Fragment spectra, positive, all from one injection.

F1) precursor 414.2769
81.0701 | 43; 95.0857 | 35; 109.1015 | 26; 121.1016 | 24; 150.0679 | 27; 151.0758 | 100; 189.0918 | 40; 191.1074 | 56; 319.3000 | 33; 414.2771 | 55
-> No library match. Candidate ion formulas, none certain: C22H41NO4P+, score 0.32. Low-mass fragments fit 121.1016 C9H13+, 109.1015 C8H13+, 95.0857 C7H11+, 81.0701 C6H9+. Retention time: 337 s.

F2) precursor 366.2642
57.0704 | 19 = C4H9+; 69.0702 | 17 = C5H9+; 81.0702 | 26 = C6H9+; 83.0857 | 17 = C6H11+; 89.0598 | 16; 93.0700 | 18 = C7H9+; 95.0857 | 24 = C7H11+; 109.1015 | 13 = C8H13+; 326.3420 | 100; 366.2643 | 22 = C21H36NO4+ (precursor)
-> Ion formula C21H36NO4+; adduct and structure open. Retention time: 356 s.

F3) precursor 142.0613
59.0609 | 39 = C2H7N2+ (C3HNO2 lost); 60.0449 | 22 = C2H6NO+ (C3H2N2O lost); 79.0181 | 21; 84.0446 | 51 = C4H6NO+ (CH2N2O lost); 100.0507 | 82 = C3H6N3O+ (C2H2O lost); 100.0871 | 19; 101.0348 | 18 = C3H5N2O2+ (C2H3N lost); 101.0599 | 22; 101.0712 | 100; 123.0557 | 20
-> Ion formula probably C5H8N3O2+. Retention time: 358 s.

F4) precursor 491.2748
69.0703 | 14 = C5H9+; 81.0701 | 19 = C6H9+; 95.0856 | 19 = C7H11+; 107.0858 | 14 = C8H11+; 109.1015 | 16 = C8H13+; 176.9928 | 100 = C3H7NaO5P+; 195.0037 | 43 = C3H9NaO6P+; 251.0294 | 72 = C6H13NaO7P+; 399.2273 | 19 = C19H37NaO5P+ (C3H8O3 lost); 491.2747 | 88 = C22H45NaO8P+ (precursor)
-> Probably LPG O-16:1, C22H45O8P, as [M+Na]+. This ion alone may not settle the call. Retention time: 330 s.

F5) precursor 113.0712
68.0499 | 15 = C4H6N+ (CH3NO lost); 70.0655 | 24 = C4H8N+ (HNCO lost); 72.0448 | 14 = C3H6NO+ (C2H3N lost); 72.0812 | 11; 83.0606 | 100 = C4H7N2+ (CH2O lost); 86.0603 | 38 = C4H8NO+ (HCN lost); 91.0575 | 24; 95.0605 | 15 = C5H7N2+ (H2O lost); 96.0445 | 20 = C5H6NO+ (NH3 lost); 113.0713 | 33 = C5H9N2O+ (precursor)
-> Ion C5H9N2O+, likely [M+H]+ of C5H8N2O; structure open. Retention time: 373 s.

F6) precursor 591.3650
81.0702 | 74 = C6H9+; 95.0857 | 65 = C7H11+; 105.0701 | 38 = C8H9+; 107.0858 | 39 = C8H11+; 109.1015 | 50 = C8H13+; 121.1016 | 40 = C9H13+; 133.1017 | 40 = C10H13+; 180.1024 | 63 = C10H14NO2+; 202.1236 | 43 = C13H16NO+; 301.1552 | 100 = C17H21N2O3+
-> Ion formula probably C32H51N2O8+. Retention time: 331 s.

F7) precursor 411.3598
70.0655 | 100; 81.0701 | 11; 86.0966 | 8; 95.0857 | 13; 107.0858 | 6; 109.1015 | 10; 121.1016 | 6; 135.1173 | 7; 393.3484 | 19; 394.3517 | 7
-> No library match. Candidate ion formulas, none certain: C24H47N2O3+, score 0.84. The first would be C24H46N2O3 as [M+H]+. Assuming C24H47N2O3+: assigned ions: 393.3484 C24H45N2O2+, 135.1173 C10H15+, 121.1016 C9H13+, 109.1015 C8H13+, 107.0858 C8H11+, 95.0857 C7H11+, 86.0966 C5H12N+, 81.0701 C6H9+, 70.0655 C4H8N+. Retention time: 332 s.

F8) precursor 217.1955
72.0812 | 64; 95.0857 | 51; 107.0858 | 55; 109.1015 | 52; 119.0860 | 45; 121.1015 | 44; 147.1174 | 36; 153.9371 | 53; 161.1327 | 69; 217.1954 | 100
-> Possibly a dimer of the ion at 109.1015. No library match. No confident formula. Losses from the precursor: C4H8 to 161.1327. Low-mass fragments fit 161.1327 C12H17+, 147.1174 C11H15+, 121.1015 C9H13+, 119.0860 C9H11+, 109.1015 C8H13+, 107.0858 C8H11+, 95.0857 C7H11+. Retention time: 331 s.

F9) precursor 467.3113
57.0704 | 6 = C4H9+; 69.0703 | 7 = C5H9+; 83.0857 | 7 = C6H11+; 95.0857 | 7 = C7H11+; 97.1014 | 8 = C7H13+; 98.9843 | 44 = H4O4P+; 155.0107 | 100 = C3H8O5P+; 173.0215 | 14 = C3H10O6P+; 229.0475 | 13 = C6H14O7P+; 294.3158 | 6
-> Probably LPA 20:0, C23H47O7P, as [M+H]+. Retention time: 325 s.

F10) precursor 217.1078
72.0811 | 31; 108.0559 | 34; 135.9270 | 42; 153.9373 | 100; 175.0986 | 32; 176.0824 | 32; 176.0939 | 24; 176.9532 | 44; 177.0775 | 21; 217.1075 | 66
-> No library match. No confident formula. Losses from the precursor: C2H2O to 175.0986. Low-mass fragments fit 108.0559 C5H6N3+, 72.0811 C4H10N+. Retention time: 370 s.

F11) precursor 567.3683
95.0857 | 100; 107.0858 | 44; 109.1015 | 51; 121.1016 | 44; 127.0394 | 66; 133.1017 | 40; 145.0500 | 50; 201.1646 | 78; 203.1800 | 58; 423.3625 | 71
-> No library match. Candidate ion formulas, none certain: C35H51O6+, score 0.87. Assuming C35H51O6+: assigned ions: 423.3625 C30H47O+, 203.1800 C15H23+, 201.1646 C15H21+, 145.0500 C6H9O4+, 133.1017 C10H13+, 127.0394 C6H7O3+, 121.1016 C9H13+, 109.1015 C8H13+, 107.0858 C8H11+, 95.0857 C7H11+. Retention time: 336 s.

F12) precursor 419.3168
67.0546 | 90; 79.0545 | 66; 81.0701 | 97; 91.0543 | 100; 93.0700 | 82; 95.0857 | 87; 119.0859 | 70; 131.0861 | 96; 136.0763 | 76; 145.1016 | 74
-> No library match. Candidate ion formulas, none certain: C26H43O4+, score 0.73. Assuming C26H43O4+: main product ions: 145.1016 C11H13+, 131.0861 C10H11+, 119.0859 C9H11+, 95.0857 C7H11+, 93.0700 C7H9+, 91.0543 C7H7+, 81.0701 C6H9+, 79.0545 C6H7+, 67.0546 C5H7+. Retention time: 329 s.

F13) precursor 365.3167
70.0655 | 100 = C4H8N+; 71.0688 | 4; 71.0859 | 6 = C5H11+; 86.0602 | 10 = C4H8NO+; 88.1122 | 16 = C5H14N+; 97.1014 | 4 = C7H13+; 114.0917 | 5 = C6H12NO+; 125.0966 | 4 = C8H13O+; 131.1184 | 5 = C6H15N2O+; 365.3169 | 25 = C22H41N2O2+ (precursor)
-> Ion formula probably C22H41N2O2+. This ion alone may not settle the call. Retention time: 320 s.

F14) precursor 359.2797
81.0701 | 72 = C6H9+; 95.0856 | 73 = C7H11+; 109.1015 | 50 = C8H13+; 121.1016 | 81 = C9H13+; 135.1174 | 88 = C10H15+; 137.0603 | 87 = C8H9O2+; 149.1328 | 58 = C11H17+; 277.1803 | 100; 277.2164 | 81 = C18H29O2+ (C2H10O3 lost); 278.1836 | 75
-> Ion C20H39O5+, likely [M+H]+ of C20H38O5; structure open. Retention time: 321 s.

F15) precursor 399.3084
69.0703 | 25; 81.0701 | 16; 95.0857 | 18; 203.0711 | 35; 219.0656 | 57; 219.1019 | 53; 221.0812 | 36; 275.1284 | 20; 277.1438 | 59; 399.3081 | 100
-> Ion formula probably C21H44NaO5+. This ion alone may not settle the call. Retention time: 338 s.

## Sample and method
Sample origin: Mus musculus
Mass spectrometer: Q-Exactive
Genotype: Apoe knockout
Material: feces
Data set: ApoEKO IHC mousegut
Accession: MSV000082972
